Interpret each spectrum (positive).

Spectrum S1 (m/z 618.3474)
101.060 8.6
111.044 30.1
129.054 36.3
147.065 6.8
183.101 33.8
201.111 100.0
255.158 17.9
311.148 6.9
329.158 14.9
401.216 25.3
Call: Likely (AA-BD)3 cyclic, O=C1CCCCC(=O)OCCCCOC(=O)CCCCC(=O)OCCCCOC(=O)CCCCC(=O)OCCCCO1 (C30H48O12, [M+NH4]+). Likely class: Carboxylic acids and derivatives. RT 9.6 min.
Peak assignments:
m/z 101.060 C5H9O2+
m/z 111.044 C6H7O2+
m/z 129.054 C6H9O3+
m/z 147.065 C6H11O4+
m/z 183.101 C10H15O3+
m/z 201.111 C10H17O4+
m/z 255.158 C14H23O4+
m/z 311.148 C16H23O6+
m/z 329.158 C16H25O7+
m/z 401.216 C20H33O8+
Ranked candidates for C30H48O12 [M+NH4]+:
82% (AA-BD)3 cyclic, O=C1CCCCC(=O)OCCCCOC(=O)CCCCC(=O)OCCCCOC(=O)CCCCC(=O)OCCCCO1
18% something else

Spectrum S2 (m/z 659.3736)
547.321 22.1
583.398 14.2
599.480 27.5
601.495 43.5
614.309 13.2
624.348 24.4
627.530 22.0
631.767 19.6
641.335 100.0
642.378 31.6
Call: The ion is C32H55N2O12+. This ion alone may not settle the call. RT 9.6 min.

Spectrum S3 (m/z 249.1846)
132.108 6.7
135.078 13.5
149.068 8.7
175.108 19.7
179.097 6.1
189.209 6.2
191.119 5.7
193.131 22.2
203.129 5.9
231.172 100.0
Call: Ion C16H25O2+, likely [M+H]+ of C16H24O2; structure open. RT 9.6 min.
Peak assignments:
m/z 231.172 C16H23O+ (loss of H2O)

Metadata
Sample origin: Homo sapiens
Acquired on: LTQ Orbitrap Velos
Material: primary lung fibroblasts
Time: 0 h
Method: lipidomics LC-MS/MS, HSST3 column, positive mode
Treatment: icMERS-CoV infection
Project: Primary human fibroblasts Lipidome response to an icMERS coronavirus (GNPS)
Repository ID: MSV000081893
